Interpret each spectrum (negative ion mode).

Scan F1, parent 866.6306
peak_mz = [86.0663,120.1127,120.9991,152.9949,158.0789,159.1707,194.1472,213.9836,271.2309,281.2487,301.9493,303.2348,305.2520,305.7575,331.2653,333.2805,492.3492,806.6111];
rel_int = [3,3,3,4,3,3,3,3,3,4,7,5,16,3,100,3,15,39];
annotation = ["","","","","","","","","","","","C20H31O2-","","","C22H35O2-","","","C47H85NO7P-"]
Assignment: Tentatively the lipid PC O-40:5 (C48H88NO7P, [M+HCOO]-). RT 12.0 min. CE 25.

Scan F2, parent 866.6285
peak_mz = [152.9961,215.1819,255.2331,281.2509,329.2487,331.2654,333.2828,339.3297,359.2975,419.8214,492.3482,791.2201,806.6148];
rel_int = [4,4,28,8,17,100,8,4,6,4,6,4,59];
annotation = ["C3H6O5P-","","C16H31O2-","","C22H33O2-","C22H35O2-","","","C24H39O2-","","C25H51NO6P-","",""]
Assignment: Tentatively the lipid PC O-40:5 (C48H88NO7P, [M+HCOO]-). RT 11.9 min. CE 25.

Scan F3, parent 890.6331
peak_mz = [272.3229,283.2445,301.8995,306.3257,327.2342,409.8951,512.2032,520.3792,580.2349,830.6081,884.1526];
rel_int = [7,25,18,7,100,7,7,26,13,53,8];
annotation = ["","C21H31-","","","C22H31O2-","","","C27H55NO6P-","","C49H85NO7P-",""]
Assignment: Tentatively the lipid PC O-42:7 (C50H88NO7P, [M+HCOO]-). RT 12.0 min. CE 25.

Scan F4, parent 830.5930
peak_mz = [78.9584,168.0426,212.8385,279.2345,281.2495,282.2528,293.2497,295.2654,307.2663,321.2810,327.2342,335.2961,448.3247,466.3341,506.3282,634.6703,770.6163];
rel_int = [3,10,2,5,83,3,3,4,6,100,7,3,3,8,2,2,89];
annotation = ["","C4H11NO4P-","","C18H31O2-","C18H33O2-","","","","","C21H37O2-","C22H31O2-","","","","","",""]
Assignment: C45H85NO10P-; most likely C44H84NO8P as [M+HCOO]-. No structure assigned. The spectrum may be mixed. RT 12.0 min. CE 25.

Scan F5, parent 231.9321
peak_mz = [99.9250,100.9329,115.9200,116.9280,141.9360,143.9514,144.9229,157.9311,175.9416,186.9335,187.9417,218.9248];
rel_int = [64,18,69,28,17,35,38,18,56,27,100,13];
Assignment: Likely inorganic or metal-containing ion. RT 11.9 min. CE 25.

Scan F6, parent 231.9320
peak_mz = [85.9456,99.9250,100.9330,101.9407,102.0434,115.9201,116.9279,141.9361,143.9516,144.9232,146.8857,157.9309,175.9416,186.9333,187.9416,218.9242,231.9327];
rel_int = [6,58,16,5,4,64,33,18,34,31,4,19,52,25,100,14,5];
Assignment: Likely inorganic or metal-containing ion. RT 12.0 min. CE 25.

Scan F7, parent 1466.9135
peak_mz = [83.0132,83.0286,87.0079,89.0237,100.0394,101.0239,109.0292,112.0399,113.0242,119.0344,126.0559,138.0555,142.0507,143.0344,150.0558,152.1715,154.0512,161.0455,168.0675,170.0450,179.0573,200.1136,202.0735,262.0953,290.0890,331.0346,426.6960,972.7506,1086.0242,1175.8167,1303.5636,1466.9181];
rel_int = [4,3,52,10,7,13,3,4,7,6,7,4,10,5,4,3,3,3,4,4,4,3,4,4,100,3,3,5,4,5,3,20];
annotation = ["","","","","","C4H5O3-","","C5H6NO2-","C5H5O3-","C4H7O4-","C6H8NO2-","C7H8NO2-","C6H8NO3-","","","","","","","","C6H11O6-","","C8H12NO5-","","C11H16NO8-","","","C53H102N3O12-","","C62H115N2O18-","","C73H132N3O26- (precursor)"]
Assignment: [M-H]- of C73H133N3O26; a weak lead is GM2 d20:1/22:0, CCCCCCCCCCCCCCCC=CC(O)C(COC1OC(CO)C(OC2OC(CO)C(OC3OC(CO)C(O)C(O)C3NC(C)=O)C(OC3(C(=O)O)CC(O)C(NC(C)=O)C(C(O)C(O)CO)O3)C2O)C(O)C1O)NC(=O)CCCCCCCCCCCCCCCCCCCCC or something close to it. Class: Sphingolipids. RT 12.0 min. CE 25.
Structure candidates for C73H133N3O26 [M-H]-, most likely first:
- GM2 d18:1/24:0, CCCCCCCCCCCCCC=CC(O)C(COC1OC(CO)C(OC2OC(CO)C(OC3OC(CO)C(O)C(O)C3NC(C)=O)C(OC3(C(=O)O)CC(O)C(NC(C)=O)C(C(O)C(O)CO)O3)C2O)C(O)C1O)NC(=O)CCCCCCCCCCCCCCCCCCCCCCC 0.30
- GM2 d20:1/22:0, CCCCCCCCCCCCCCCC=CC(O)C(COC1OC(CO)C(OC2OC(CO)C(OC3OC(CO)C(O)C(O)C3NC(C)=O)C(OC3(C(=O)O)CC(O)C(NC(C)=O)C(C(O)C(O)CO)O3)C2O)C(O)C1O)NC(=O)CCCCCCCCCCCCCCCCCCCCC 0.14
- other 0.56

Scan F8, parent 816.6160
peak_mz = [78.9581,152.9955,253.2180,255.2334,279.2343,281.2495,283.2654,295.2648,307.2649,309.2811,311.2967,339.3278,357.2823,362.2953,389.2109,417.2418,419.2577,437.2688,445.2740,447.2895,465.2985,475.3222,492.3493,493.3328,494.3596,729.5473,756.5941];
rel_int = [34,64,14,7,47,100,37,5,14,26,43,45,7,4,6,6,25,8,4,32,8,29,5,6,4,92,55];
annotation = ["","C3H6O5P-","C16H29O2-","C16H31O2-","C18H31O2-","C18H33O2-","C18H35O2-","C19H35O2-","C20H35O2-","C20H37O2-","C20H39O2-","C22H43O2-","","","C19H34O6P-","C21H38O6P-","C21H40O6P-","C21H42O7P-","C23H42O6P-","C23H44O6P-","","","","C25H50O7P-","","C41H78O8P-","C43H83NO7P-"]
Assignment: Tentative composition C45H87NO9P-. The call may need more than this one scan. The spectrum may be mixed. RT 12.0 min. CE 25.

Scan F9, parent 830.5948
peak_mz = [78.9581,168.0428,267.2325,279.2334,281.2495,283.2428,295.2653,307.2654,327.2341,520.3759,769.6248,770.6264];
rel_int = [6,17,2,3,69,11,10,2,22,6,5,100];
annotation = ["","C4H11NO4P-","","","C18H33O2-","","C19H35O2-","","C22H31O2-","","",""]
Assignment: Tentative composition C45H85NO10P-. This scan alone may not settle the call. The spectrum may be mixed. RT 11.9 min. CE 25.

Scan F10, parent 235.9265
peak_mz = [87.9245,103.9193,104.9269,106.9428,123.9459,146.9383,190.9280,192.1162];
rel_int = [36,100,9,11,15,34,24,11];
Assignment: Likely inorganic or metal-containing ion. RT 12.0 min. CE 25.

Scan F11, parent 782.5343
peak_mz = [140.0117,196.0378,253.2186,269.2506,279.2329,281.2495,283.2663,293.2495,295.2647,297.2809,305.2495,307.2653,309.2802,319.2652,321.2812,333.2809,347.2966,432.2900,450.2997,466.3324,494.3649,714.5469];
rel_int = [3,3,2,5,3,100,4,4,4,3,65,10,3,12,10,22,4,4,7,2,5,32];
annotation = ["","","","","","C18H33O2-","","","","","C20H33O2-","C20H35O2-","","C21H35O2-","C21H37O2-","C22H37O2-","","","C22H45NO6P-","","","C40H77NO7P-"]
Assignment: Tentative composition C41H78NNaO9P-. RT 11.8 min. CE 25.

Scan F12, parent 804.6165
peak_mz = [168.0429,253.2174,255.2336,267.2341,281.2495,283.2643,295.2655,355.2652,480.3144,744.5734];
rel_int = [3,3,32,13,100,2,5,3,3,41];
annotation = ["","","C16H31O2-","C17H31O2-","C18H33O2-","","C19H35O2-","","",""]
Assignment: C44H87NO9P-; most likely C43H86NO7P as [M+HCOO]-. No structure assigned. Class: Glycerophospholipids. This scan alone may not settle the call. The spectrum may be mixed. RT 12.0 min. CE 25.

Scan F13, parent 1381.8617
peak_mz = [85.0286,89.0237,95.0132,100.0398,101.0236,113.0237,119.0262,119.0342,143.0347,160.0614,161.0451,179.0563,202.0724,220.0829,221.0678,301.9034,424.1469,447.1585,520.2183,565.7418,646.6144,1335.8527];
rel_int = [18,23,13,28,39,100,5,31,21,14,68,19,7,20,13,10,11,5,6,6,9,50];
annotation = ["","","C5H3O2-","C4H6NO2-","","","","","C6H7O4-","C6H10NO4-","C6H9O5-","C6H11O6-","C8H12NO5-","C8H14NO6-","C8H13O7-","","C16H26NO12-","C25H23N2O6-","","","","C68H123N2O23-"]
Assignment: Ion formula C69H125N2O25-; adduct and structure open. Class: Sphingolipids. RT 12.0 min. CE 25.

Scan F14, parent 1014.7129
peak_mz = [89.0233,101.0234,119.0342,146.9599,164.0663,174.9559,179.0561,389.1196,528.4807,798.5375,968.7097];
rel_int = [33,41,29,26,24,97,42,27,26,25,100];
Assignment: Tentative composition C55H100NO15-. This scan alone may not settle the call. RT 11.9 min. CE 25.

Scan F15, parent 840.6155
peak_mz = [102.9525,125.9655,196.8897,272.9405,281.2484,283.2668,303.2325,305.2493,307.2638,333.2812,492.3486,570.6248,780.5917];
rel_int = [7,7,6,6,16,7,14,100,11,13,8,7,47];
annotation = ["","","","","C18H33O2-","","","C20H33O2-","","C22H37O2-","C25H51NO6P-","","C45H83NO7P-"]
Assignment: Tentatively the lipid PC O-38:4 (C46H86NO7P, [M+HCOO]-). RT 11.9 min. CE 25.

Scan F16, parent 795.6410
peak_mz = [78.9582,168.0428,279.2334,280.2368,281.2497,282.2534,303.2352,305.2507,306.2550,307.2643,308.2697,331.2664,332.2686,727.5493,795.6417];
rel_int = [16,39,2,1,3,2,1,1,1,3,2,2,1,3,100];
annotation = ["","C4H11NO4P-","C18H31O2-","","C18H33O2-","","","","","C20H35O2-","","","","","C46H88N2O6P- (precursor)"]
Assignment: Probably SM 41:3;O2, C46H89N2O6P, as [M-H]-. RT 11.9 min. CE 25.

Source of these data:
Source: Homo sapiens
MS platform: ABI Sciex 6600 TripleTOF
Study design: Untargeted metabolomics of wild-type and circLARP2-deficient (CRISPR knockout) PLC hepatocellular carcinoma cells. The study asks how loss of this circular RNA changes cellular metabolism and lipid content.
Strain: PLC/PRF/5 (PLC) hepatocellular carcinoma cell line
Material: Cultured cells
Genotype: wild type
This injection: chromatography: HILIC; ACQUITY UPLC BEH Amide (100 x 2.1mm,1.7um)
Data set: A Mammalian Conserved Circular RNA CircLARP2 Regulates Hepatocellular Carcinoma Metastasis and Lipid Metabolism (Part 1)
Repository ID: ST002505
